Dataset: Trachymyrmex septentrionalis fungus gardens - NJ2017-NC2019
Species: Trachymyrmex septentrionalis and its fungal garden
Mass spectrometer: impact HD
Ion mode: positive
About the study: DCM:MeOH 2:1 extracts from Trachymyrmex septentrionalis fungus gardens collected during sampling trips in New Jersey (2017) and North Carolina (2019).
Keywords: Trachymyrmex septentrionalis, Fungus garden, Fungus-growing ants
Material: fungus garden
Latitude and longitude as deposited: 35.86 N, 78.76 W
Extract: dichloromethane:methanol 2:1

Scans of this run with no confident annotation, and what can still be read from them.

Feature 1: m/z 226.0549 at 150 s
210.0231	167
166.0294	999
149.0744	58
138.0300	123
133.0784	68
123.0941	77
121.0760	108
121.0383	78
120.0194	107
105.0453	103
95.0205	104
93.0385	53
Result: Unassigned.

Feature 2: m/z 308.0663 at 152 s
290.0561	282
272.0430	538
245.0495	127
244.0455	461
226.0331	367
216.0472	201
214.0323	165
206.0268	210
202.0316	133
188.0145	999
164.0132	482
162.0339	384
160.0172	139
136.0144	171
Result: Neutral losses: H2O to 290.0561.

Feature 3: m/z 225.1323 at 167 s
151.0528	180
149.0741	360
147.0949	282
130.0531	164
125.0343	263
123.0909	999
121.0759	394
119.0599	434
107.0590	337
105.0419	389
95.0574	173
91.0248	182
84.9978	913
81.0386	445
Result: Low-mass fragments fit 119.0599 C7H7N2+.
